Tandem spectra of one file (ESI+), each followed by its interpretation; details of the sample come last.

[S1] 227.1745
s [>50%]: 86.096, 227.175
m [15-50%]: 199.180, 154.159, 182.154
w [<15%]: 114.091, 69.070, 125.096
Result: Mass differences fit CO to 199.180, CH3NO to 182.154. Assigned ions: 199.180 C11H23N2O+, 154.159 C10H20N+, 86.096 C5H12N+. [M+H]+ of C12H22N2O2; a weak lead is Cyclo(L-leucyl-leucyl), CC(C)CC1NC(=O)C(CC(C)C)NC1=O or something close to it. (p = 0.50). Elutes at 4.2 min.
Candidates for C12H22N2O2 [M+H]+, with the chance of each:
  Cyclo(L-leucyl-leucyl), CC(C)CC1NC(=O)C(CC(C)C)NC1=O: 0.50
  Cyclo-(Leu-Ile), CCC(C)C1N=C(O)C(CC(C)C)N=C1O: 0.04
  other: 0.46

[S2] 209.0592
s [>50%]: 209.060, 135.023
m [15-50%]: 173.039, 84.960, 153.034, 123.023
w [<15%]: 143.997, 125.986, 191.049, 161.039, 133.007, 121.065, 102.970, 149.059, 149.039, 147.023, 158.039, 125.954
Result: Mass differences fit H2O to 191.049, 2 H2O to 173.039. Elutes at 3.9 min.

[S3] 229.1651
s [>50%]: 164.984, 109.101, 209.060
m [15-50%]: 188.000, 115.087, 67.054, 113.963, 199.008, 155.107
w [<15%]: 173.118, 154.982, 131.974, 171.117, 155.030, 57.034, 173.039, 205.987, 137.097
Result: The ion is C10H21N4O2+. A better scan would help confirm this. Some main peaks are unassigned, so the spectrum may be mixed. Elutes at 4.1 min.

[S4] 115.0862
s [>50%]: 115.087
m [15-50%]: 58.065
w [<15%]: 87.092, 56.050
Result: Mass differences fit CO to 87.092. Fragments: 87.092 C4H11N2+, 58.065 C3H8N+, 56.050 C3H6N+. Tentatively 1,3-Dimethyl-2-imidazolidinone, CN1CCN(C)C1=O (C5H10N2O, [M+H]+). (p = 0.68). Elutes at 4.0 min.
Candidates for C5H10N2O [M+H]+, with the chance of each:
  1,3-Dimethyl-2-imidazolidinone, CN1CCN(C)C1=O: 0.68
  1-methylpiperazin-2-one, CN1CCNCC1=O: 0.07
  other: 0.25

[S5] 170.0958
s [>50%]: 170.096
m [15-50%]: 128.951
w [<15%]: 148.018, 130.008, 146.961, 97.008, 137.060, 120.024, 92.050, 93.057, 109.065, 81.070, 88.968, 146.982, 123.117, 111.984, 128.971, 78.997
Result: Mass differences fit C6H6 to 92.050. Peaks explained: 92.050 C6H6N+, 81.070 C6H9+. Best ion formula, uncertain: C12H12N+. Elutes at 4.2 min.

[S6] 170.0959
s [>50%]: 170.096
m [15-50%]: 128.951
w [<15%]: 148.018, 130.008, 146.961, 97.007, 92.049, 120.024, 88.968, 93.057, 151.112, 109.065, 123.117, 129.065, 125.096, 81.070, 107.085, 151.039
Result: Mass differences fit C6H6 to 92.049. Best ion formula, uncertain: C12H12N+. Elutes at 3.9 min.

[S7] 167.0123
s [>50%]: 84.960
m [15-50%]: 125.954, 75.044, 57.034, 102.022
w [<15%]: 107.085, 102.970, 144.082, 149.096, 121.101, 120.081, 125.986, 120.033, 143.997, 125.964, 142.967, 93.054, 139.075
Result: Reads as inorganic or metal-containing ion. A better scan would help confirm this. (p = 0.78). Elutes at 4.2 min.

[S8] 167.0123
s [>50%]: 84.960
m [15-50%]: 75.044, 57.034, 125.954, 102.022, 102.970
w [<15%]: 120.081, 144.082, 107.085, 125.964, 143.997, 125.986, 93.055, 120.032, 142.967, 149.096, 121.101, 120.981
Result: Reads as inorganic or metal-containing ion. A better scan would help confirm this. (p = 0.78). Elutes at 3.9 min.

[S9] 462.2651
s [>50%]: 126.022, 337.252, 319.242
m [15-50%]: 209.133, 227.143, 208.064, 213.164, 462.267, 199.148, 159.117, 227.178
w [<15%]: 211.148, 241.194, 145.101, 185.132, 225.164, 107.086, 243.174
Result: Fragments: 337.252 C24H33O+, 126.022 C2H8NO3S+. Best ion formula, uncertain: C26H40NO4S+. (p = 0.64). Elutes at 3.9 min.

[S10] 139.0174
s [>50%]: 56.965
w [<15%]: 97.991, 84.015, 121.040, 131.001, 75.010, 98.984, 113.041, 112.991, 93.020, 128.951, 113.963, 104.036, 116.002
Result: Likely calcium adduct ion: CaC4H7N2O+. (p = 0.92). Elutes at 3.9 min.

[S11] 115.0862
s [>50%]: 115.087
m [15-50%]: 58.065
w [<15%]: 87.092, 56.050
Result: Mass differences fit CO to 87.092. Assigned ions: 87.092 C4H11N2+, 58.065 C3H8N+, 56.050 C3H6N+. Tentatively 1,3-Dimethyl-2-imidazolidinone, CN1CCN(C)C1=O (C5H10N2O, [M+H]+). (p = 0.68). Elutes at 4.1 min.
Candidates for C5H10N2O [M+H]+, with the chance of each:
  1,3-Dimethyl-2-imidazolidinone, CN1CCN(C)C1=O: 0.68
  1-methylpiperazin-2-one, CN1CCNCC1=O: 0.07
  other: 0.25

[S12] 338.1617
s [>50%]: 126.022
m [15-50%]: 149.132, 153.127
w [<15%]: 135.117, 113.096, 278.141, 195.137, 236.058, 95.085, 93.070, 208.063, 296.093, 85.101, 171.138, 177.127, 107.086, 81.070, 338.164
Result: Fragment formulas: 153.127 C10H17O+, 149.132 C11H17+, 135.117 C10H15+, 126.022 C2H8NO3S+. Best ion formula, uncertain: C14H28NO6S+. (p = 0.76). Elutes at 3.8 min.

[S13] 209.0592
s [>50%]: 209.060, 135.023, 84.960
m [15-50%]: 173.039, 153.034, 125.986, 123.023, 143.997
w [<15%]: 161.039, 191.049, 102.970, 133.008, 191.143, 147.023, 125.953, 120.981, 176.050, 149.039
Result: Mass differences fit H2O to 191.049, 2 H2O to 173.039. Elutes at 4.2 min.

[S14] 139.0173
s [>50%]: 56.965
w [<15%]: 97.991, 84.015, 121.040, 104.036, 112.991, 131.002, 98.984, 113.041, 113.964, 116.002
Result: Likely calcium adduct ion: CaC4H7N2O+. (p = 0.92). Elutes at 4.3 min.

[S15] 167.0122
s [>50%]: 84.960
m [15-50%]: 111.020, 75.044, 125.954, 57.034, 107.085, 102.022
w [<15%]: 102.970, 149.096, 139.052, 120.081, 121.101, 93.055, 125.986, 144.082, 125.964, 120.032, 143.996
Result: Reads as inorganic or metal-containing ion. A better scan would help confirm this. (p = 0.78). Elutes at 3.8 min.

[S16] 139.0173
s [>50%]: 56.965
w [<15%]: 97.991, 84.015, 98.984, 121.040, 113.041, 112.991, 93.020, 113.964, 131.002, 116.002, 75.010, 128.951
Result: Likely calcium adduct ion: CaC4H7N2O+. (p = 0.92). Elutes at 4.1 min.

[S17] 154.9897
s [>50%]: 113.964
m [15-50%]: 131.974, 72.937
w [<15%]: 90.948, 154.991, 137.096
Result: Reads as inorganic or metal-containing ion. (p = 0.80). Elutes at 3.8 min.

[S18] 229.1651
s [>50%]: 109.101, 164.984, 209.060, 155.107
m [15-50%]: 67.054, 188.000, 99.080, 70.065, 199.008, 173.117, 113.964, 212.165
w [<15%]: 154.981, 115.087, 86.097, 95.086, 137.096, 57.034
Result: The ion is C10H21N4O2+. A better scan would help confirm this. (p = 0.97). Elutes at 3.9 min.
Candidates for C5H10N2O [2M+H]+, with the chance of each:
  N-Nitrosopiperidine (NPIP), O=NN1CCCCC1: 0.15
  1,3-Dimethyl-2-imidazolidinone, CN1CCN(C)C1=O: 0.06
  other: 0.79

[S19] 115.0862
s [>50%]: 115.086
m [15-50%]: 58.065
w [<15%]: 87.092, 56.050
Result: Mass differences fit CO to 87.092. Assigned ions: 87.092 C4H11N2+, 58.065 C3H8N+. Tentatively 1,3-Dimethyl-2-imidazolidinone, CN1CCN(C)C1=O (C5H10N2O, [M+H]+). (p = 0.68). Elutes at 3.8 min.
Candidates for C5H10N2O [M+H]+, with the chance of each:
  1,3-Dimethyl-2-imidazolidinone, CN1CCN(C)C1=O: 0.68
  1-methylpiperazin-2-one, CN1CCNCC1=O: 0.07
  other: 0.25

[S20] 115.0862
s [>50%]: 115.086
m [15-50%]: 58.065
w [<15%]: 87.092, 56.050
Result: Mass differences fit CO to 87.092. Assigned ions: 87.092 C4H11N2+, 58.065 C3H8N+. Tentatively 1,3-Dimethyl-2-imidazolidinone, CN1CCN(C)C1=O (C5H10N2O, [M+H]+). (p = 0.68). Elutes at 3.9 min.
Candidates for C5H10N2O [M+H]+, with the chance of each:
  1,3-Dimethyl-2-imidazolidinone, CN1CCN(C)C1=O: 0.68
  1-methylpiperazin-2-one, CN1CCNCC1=O: 0.07
  other: 0.25

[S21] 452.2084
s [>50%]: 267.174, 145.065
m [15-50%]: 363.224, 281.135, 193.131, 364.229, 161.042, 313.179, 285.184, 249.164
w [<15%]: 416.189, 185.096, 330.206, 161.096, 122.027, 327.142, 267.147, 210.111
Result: Mass differences fit 2 H2O to 416.189. Best ion formula, uncertain: C23H34NO6S+. A better scan would help confirm this. (p = 0.82). Elutes at 3.9 min.

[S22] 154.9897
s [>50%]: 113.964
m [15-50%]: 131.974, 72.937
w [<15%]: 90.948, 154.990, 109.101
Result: Reads as inorganic or metal-containing ion. (p = 0.80). Elutes at 4.1 min.

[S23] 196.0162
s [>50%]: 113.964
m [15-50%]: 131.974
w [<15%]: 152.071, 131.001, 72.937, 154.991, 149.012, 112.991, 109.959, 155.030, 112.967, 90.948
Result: Likely iron adduct ion: FeC6H10N3O+. (p = 0.86). Elutes at 3.8 min.

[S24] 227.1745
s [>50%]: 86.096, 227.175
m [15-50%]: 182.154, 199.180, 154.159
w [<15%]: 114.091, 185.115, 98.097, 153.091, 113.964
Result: Mass differences fit CO to 199.180, CH3NO to 182.154. [M+H]+ of C12H22N2O2; a weak lead is Cyclo(L-leucyl-leucyl), CC(C)CC1NC(=O)C(CC(C)C)NC1=O or something close to it. (p = 0.50). Elutes at 4.0 min.
Candidates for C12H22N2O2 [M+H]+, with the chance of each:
  Cyclo(L-leucyl-leucyl), CC(C)CC1NC(=O)C(CC(C)C)NC1=O: 0.50
  Cyclo-(Leu-Ile), CCC(C)C1N=C(O)C(CC(C)C)N=C1O: 0.04
  other: 0.46

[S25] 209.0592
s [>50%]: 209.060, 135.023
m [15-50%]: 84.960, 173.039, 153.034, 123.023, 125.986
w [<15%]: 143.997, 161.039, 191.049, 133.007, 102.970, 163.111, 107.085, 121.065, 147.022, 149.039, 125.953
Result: Mass differences fit H2O to 191.049, 2 H2O to 173.039. Best ion formula, uncertain: C14H9O2+. May be an in-source fragment. (p = 0.86). Elutes at 3.9 min.

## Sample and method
Source: Nasua nasua
MS platform: Q Exactive
Method: LC-MS/MS, Q Exactive, DDA
Material: feces
Extract: 50% methanol
Data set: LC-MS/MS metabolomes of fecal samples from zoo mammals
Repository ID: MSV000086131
